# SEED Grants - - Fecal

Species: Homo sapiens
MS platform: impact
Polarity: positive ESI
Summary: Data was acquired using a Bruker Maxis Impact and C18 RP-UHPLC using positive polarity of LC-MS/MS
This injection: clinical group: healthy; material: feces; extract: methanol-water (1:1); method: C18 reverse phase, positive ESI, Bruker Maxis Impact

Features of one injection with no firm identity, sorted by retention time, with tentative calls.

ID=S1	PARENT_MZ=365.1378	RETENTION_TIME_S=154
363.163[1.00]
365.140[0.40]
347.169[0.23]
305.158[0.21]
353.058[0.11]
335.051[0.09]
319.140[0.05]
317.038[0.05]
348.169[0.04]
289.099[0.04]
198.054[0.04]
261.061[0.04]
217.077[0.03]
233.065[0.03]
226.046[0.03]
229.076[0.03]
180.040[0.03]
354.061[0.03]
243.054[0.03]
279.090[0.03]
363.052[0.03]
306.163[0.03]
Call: The ion is C20H22NaO5+. This ion alone may not settle the call. Some main peaks are unassigned, so the spectrum may be mixed.

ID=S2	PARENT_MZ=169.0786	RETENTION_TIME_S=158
169.077[1.00] [C11H9N2+ precursor]
115.055[0.21] [C9H7+ (loss of C2H2N2)]
84.961[0.14]
142.067[0.07] [C10H8N+ (loss of HCN)]
151.123[0.03]
116.058[0.02]
140.051[0.01] [C10H6N+ (loss of CH3N)]
102.971[0.01]
141.056[0.01]
79.054[0.01]
81.069[0.01]
95.089[0.01]
94.052[0.01]
95.061[0.01]
120.983[0.01]
143.069[0.01]
88.952[0.01]
159.029[0.01]
107.088[0.01]
105.046[0.01]
Call: C11H9N2+; most likely C11H8N2 as [M+H]+. No structure assigned. Estimated probability 0.86.
Possible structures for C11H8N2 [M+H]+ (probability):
- Norharman, c1ccc2c(c1)[nH]c1cnccc12 0.22
- Carboline, c1ccc2c(c1)[nH]c1ncccc12 0.11
- 5-Carboline, c1ccc2c(c1)[nH]c1ccncc12 0.03
- other 0.64

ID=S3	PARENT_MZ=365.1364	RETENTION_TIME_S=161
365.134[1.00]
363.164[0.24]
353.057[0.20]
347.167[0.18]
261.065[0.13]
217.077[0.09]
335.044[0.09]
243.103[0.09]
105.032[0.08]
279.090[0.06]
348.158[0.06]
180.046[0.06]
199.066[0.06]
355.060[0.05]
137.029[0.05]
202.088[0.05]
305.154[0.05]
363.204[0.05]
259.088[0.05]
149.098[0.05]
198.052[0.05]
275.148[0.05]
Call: The ion is C20H22NaO5+. This ion alone may not settle the call.

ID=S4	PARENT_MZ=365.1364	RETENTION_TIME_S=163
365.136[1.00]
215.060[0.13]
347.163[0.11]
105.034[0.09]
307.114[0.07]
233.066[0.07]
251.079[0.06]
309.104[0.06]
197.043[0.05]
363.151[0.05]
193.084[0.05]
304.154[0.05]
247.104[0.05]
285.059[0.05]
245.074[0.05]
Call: The ion is C20H22NaO5+. This ion alone may not settle the call.

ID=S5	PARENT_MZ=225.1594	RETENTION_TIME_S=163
207.150[1.00] [C12H19N2O+ (loss of H2O)]
179.155[0.32] [C11H19N2+ (loss of CH2O2)]
225.161[0.29] [C12H21N2O2+ precursor]
96.069[0.25]
109.076[0.12] [C6H9N2+]
208.152[0.10]
95.062[0.10] [C5H7N2+]
174.986[0.07]
184.969[0.05]
136.102[0.03]
110.084[0.03]
156.974[0.03]
97.074[0.02]
176.981[0.02]
Call: Tentatively 8-(1-methylimidazol-2-yl)octanoic acid, Cn1ccnc1CCCCCCCC(=O)O (C12H20N2O2, [M+H]+). Class: Fatty Acyls. Estimated probability 0.50.
Possible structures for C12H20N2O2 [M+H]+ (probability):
- 8-(1-methylimidazol-2-yl)octanoic acid, Cn1ccnc1CCCCCCCC(=O)O 0.50
- other 0.50

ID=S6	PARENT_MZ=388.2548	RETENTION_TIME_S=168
133.087[1.00] [C6H13O3+ (piece *CCOCCOCCO)]
89.061[0.96] [C4H9O2+ (piece *CCOCCO)]
177.113[0.34] [C8H17O4+ (piece *CCOCCOCCOCCO)]
371.226[0.15] [C16H35O9+ (loss of NH3)]
134.091[0.08]
90.065[0.07]
87.044[0.05] [C4H7O2+]
239.149[0.04] [C10H23O6+ (piece *OCCOCCOCCOCCOCCO)]
283.178[0.04] [C12H27O7+ (piece *OCCOCCOCCOCCOCCOCCO)]
327.201[0.04]
221.137[0.03]
205.092[0.03]
181.053[0.03]
193.135[0.02]
386.170[0.02]
372.229[0.02]
107.074[0.02]
233.077[0.02]
Call: Likely Octaethylene glycol, OCCOCCOCCOCCOCCOCCOCCOCCO (C16H34O9, [M+NH4]+). Class: Organooxygen compounds. Estimated probability 0.88.
Possible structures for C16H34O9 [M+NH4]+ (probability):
- Octaethylene glycol, OCCOCCOCCOCCOCCOCCOCCOCCO 0.88
- other 0.12

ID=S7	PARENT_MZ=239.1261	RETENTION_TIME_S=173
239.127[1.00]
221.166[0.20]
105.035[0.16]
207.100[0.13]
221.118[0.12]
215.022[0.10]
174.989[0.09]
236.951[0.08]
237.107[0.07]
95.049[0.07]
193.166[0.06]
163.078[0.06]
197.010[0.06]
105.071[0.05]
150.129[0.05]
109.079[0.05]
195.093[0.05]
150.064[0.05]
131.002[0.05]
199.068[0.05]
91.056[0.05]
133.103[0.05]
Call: Neutral losses: H2O to 221.118, CH4O to 207.100.

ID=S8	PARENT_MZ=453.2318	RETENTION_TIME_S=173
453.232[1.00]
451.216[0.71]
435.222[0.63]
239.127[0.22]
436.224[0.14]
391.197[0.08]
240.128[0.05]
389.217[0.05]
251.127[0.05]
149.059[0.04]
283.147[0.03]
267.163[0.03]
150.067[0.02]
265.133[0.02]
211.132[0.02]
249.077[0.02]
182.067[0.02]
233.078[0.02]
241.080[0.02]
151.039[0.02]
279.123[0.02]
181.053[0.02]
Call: Neutral losses: H2O to 435.222. Formula candidates: C25H30FN4O3+ (100% of fragment height).

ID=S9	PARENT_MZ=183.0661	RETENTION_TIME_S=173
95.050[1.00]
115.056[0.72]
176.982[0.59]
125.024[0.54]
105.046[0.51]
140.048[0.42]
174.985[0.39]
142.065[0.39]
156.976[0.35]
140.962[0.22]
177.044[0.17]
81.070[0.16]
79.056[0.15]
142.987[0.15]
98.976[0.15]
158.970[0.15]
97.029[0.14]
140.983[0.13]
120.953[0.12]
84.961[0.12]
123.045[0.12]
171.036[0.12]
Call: C9H11O4+; most likely C9H10O4 as [M+H]+. No structure assigned.

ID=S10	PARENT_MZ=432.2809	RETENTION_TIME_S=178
133.087[1.00] [C6H13O3+ (piece *CCOCCOCCO)]
89.061[0.89] [C4H9O2+ (piece *CCOCCO)]
177.113[0.37] [C8H17O4+ (piece *CCOCCOCCOCCO)]
231.054[0.19]
249.064[0.18]
415.255[0.14] [C18H39O10+ (loss of NH3)]
213.044[0.06]
134.090[0.06]
90.064[0.06]
221.139[0.06] [C10H21O5+ (piece *CCOCCOCCOCCOCCO)]
87.046[0.05]
416.259[0.04]
371.230[0.04]
131.071[0.03]
275.081[0.03]
327.200[0.03]
233.078[0.03]
243.057[0.03]
239.147[0.03]
261.064[0.03]
250.069[0.03]
257.071[0.02]
Call: Likely Nonaethylene glycol, OCCOCCOCCOCCOCCOCCOCCOCCOCCO (C18H38O10, [M+NH4]+). Class: Organooxygen compounds. Estimated probability 0.85.
Possible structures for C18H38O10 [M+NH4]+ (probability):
- Nonaethylene glycol, OCCOCCOCCOCCOCCOCCOCCOCCOCCO 0.85
- other 0.15

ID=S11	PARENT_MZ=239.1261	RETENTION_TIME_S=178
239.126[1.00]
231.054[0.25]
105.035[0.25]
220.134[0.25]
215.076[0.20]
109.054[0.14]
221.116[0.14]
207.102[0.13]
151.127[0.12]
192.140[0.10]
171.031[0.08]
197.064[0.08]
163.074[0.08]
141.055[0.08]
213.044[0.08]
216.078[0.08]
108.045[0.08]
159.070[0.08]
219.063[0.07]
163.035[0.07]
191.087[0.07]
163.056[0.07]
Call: Neutral losses: H2O to 221.116.

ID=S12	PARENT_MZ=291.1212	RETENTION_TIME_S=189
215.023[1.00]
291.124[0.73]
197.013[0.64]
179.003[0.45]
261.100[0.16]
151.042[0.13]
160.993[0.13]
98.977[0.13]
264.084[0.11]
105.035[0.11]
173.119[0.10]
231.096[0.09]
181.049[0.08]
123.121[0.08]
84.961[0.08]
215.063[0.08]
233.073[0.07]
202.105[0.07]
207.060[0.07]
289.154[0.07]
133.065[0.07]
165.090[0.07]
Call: Ion formula probably C14H20NaO5+. A better scan would help confirm this. Some main peaks are unassigned, so the spectrum may be mixed.

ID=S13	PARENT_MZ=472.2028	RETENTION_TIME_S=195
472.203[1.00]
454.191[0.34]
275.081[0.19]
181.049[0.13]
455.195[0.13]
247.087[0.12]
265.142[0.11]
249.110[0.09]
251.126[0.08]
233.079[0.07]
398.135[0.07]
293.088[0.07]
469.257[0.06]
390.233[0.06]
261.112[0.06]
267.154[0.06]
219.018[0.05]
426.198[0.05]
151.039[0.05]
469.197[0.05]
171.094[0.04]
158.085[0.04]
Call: Neutral losses: H2O to 454.191, CH2O2 to 426.198.

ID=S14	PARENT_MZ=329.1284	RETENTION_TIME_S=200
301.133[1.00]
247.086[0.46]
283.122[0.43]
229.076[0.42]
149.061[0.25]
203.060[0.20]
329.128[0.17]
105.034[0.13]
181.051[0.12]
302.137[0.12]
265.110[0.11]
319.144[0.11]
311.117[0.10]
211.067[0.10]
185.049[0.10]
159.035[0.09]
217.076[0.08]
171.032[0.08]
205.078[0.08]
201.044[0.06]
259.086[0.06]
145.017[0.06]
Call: Reads as metal adduct ion. A better scan would help confirm this. Estimated probability 0.71.

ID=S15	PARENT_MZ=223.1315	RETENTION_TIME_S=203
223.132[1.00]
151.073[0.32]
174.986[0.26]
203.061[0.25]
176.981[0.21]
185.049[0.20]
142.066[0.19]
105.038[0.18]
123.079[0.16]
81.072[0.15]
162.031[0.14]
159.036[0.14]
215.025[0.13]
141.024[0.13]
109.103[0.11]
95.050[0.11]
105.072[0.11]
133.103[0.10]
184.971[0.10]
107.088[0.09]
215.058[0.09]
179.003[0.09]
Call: Ion formula probably C11H20NaO3+.

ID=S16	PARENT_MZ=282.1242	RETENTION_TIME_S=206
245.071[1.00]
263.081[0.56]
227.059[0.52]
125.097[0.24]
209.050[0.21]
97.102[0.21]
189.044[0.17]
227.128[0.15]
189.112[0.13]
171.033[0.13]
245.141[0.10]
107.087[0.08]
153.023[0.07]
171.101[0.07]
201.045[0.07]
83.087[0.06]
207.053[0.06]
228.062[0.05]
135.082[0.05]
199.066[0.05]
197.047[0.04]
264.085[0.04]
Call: Fragments with one fitting formula: 107.087 C8H11+, 97.102 C7H13+, 83.087 C6H11+.

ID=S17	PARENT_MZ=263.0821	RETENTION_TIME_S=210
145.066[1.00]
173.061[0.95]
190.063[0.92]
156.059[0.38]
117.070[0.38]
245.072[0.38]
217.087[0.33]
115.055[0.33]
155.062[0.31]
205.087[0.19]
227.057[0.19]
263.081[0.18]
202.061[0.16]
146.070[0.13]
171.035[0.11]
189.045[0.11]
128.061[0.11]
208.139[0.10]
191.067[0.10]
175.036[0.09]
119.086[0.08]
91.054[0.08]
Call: Neutral losses: H2O to 245.072. Formula candidates: C14H16O3P+ (83% of fragment height); C9H16N2O5P+ (94% of fragment height). If C14H16O3P+: assigned ions: 119.086 C9H11+, 117.070 C9H9+, 115.055 C9H7+, 91.054 C7H7+.

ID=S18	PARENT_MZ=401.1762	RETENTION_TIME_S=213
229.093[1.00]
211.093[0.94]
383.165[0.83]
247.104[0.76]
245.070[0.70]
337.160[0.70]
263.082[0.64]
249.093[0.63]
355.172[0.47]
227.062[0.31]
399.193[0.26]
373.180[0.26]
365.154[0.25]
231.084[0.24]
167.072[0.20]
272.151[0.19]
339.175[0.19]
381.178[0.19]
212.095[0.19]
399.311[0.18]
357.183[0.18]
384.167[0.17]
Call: Neutral losses: H2O to 383.165, CO to 373.180, CH2O2 to 355.172, CH2O2 + H2O to 337.160. Formula candidates: C18H29N2O6S+ (86% of fragment height).

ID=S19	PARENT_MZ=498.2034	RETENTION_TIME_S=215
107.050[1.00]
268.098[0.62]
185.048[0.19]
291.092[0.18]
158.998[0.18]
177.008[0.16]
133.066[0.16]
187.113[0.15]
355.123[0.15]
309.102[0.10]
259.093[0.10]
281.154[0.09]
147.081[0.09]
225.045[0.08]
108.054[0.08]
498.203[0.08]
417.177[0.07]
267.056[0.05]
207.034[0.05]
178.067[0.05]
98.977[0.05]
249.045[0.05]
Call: Formula candidates: C20H38NO9P2+ (96% of fragment height).

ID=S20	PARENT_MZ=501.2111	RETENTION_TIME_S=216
501.211[1.00] [C25H34NaO9+ precursor]
107.050[0.32] [C7H7O+]
268.098[0.27]
291.092[0.09]
158.997[0.09]
185.048[0.09]
177.008[0.07]
355.123[0.07]
309.103[0.05]
225.044[0.04]
259.092[0.04] [C13H16NaO4+]
108.053[0.03]
178.066[0.03]
133.065[0.03] [C9H9O+]
207.034[0.03]
269.101[0.02]
498.706[0.02]
498.205[0.02]
249.045[0.02]
98.976[0.02]
417.178[0.02]
292.096[0.02]
Call: Tentatively OCC1OC(OC(CCc2ccc(O)cc2)CC(O)CCc2ccc(O)cc2)C(O)C(O)C1O or a related isomer (C25H34O9, [M+Na]+). Estimated probability 0.51.
Possible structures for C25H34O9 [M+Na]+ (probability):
- OCC1OC(OC(CCc2ccc(O)cc2)CC(O)CCc2ccc(O)cc2)C(O)C(O)C1O 0.51
- other 0.49

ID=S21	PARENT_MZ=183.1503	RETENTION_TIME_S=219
72.083[1.00] [C4H10N+]
176.982[0.20]
174.985[0.14]
79.057[0.10]
156.975[0.09]
136.077[0.06]
175.030[0.06]
97.971[0.06]
91.056[0.05]
133.021[0.05]
95.086[0.05] [C7H11+ (loss of C3H8N2O)]
105.039[0.05]
139.007[0.05]
125.022[0.05]
127.007[0.05]
105.067[0.05]
142.046[0.05]
181.168[0.04]
129.021[0.04]
93.071[0.04] [C7H9+ (loss of C3H10N2O)]
143.002[0.04]
120.956[0.04]
Call: Ion formula probably C10H19N2O+. A better scan would help confirm this. Estimated probability 0.77.

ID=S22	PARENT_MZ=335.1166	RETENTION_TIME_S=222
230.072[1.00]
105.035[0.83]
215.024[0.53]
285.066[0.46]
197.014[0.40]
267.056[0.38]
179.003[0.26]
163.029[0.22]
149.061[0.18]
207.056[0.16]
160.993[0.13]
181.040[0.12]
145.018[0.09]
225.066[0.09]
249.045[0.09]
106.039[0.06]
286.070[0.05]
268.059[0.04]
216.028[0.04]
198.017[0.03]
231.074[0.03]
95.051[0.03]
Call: Reads as metal adduct ion. Estimated probability 0.66.
